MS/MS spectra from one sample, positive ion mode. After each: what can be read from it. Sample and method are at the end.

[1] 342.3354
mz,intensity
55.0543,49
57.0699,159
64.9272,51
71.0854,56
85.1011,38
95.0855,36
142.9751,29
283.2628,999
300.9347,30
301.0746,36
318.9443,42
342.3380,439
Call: Likely hexadecanoylcholine, CCCCCCCCCCCCCCCC(=O)OCC[N+](C)(C)C or a close isomer (C21H44NO2, [M]+). RT = 317 s.
Possible structures for C21H44NO2 [M]+ (probability): hexadecanoylcholine, CCCCCCCCCCCCCCCC(=O)OCC[N+](C)(C)C: 70%; none of these: 30%

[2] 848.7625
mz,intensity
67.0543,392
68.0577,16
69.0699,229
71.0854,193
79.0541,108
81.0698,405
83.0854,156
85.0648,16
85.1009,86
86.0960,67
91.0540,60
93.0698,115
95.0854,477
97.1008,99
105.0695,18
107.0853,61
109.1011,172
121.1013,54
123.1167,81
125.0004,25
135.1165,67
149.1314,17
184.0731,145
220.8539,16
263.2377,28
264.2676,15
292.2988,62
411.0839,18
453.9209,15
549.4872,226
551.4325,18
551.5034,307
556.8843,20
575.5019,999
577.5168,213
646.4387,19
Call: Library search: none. Formula: undetermined. Low-mass fragments fit 95.0854 C7H11+, 81.0698 C6H9+, 67.0543 C5H7+. RT = 330 s

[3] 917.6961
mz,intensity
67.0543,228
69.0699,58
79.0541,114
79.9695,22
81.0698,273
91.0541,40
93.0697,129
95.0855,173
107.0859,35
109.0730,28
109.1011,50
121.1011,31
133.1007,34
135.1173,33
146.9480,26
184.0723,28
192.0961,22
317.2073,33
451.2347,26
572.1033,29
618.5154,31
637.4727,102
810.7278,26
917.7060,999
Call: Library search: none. Formula: undetermined. Low-mass fragments fit 95.0855 C7H11+, 81.0698 C6H9+, 67.0543 C5H7+. RT = 332 s

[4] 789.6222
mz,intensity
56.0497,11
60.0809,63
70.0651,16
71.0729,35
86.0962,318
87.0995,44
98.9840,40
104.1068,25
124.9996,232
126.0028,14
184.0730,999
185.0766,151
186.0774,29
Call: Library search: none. Formula: undetermined. Low-mass fragments fit 86.0962 C5H12N+, 60.0809 C3H10N+. RT = 340 s

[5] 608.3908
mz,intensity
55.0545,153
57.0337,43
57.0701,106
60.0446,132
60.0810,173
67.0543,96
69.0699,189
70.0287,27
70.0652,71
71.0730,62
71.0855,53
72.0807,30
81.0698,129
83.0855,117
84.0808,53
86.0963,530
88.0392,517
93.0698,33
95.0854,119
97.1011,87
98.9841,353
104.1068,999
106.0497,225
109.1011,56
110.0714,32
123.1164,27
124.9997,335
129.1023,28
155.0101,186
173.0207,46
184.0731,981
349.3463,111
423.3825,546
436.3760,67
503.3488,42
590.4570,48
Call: A weak lead: LPS 24:1, C30H58NO9P, [M+H]+. RT = 344 s

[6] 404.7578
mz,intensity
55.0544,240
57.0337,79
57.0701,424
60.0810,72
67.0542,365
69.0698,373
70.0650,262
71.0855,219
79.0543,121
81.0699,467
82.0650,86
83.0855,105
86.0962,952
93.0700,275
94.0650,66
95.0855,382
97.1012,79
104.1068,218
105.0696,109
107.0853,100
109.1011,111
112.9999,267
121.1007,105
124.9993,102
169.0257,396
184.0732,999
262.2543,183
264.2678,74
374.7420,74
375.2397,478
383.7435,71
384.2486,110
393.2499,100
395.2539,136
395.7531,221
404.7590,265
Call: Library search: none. Formula: undetermined. Low-mass fragments fit 86.0962 C5H12N+, 81.0699 C6H9+, 57.0701 C4H9+. RT = 346 s

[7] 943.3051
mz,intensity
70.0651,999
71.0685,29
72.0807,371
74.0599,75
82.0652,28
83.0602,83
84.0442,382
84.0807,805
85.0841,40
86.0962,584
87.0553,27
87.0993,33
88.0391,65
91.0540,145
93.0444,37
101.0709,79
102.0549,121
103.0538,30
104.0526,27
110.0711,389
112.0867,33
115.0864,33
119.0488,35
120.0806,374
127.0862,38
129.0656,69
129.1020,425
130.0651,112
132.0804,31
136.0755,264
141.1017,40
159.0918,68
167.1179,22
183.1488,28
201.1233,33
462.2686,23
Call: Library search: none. Formula: undetermined. Low-mass fragments fit 86.0962 C5H12N+, 84.0807 C5H10N+, 70.0651 C4H8N+. Often a marker: 86.0962 (leucine or isoleucine immonium), 84.0807 (lysine or pipecolate immonium), 70.0651 (proline immonium); isomers are possible. RT = 358 s

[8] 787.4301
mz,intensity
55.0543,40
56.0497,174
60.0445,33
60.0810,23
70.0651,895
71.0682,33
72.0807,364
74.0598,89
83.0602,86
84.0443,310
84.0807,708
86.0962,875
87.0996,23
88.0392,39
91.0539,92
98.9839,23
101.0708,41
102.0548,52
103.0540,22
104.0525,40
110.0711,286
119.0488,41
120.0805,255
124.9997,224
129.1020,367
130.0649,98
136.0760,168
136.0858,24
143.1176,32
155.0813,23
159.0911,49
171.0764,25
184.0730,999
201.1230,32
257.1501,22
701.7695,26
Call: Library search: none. Formula: undetermined. Low-mass fragments fit 86.0962 C5H12N+, 84.0807 C5H10N+, 70.0651 C4H8N+. Often a marker: 84.0807 (lysine or pipecolate immonium), 70.0651 (proline immonium); isomers are possible. RT = 360 s

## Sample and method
Source: Mus musculus
Acquired on: Q Exactive
Preparation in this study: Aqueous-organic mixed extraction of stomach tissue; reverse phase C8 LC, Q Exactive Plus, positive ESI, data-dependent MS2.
This injection: material: stomach tissue; method: C8 reverse phase, positive ESI, Q Exactive Plus, ddMS2; stomach position: right; health: Chagas disease (infected); time: 89 days
Project: Mice GIMap Stomach Positive
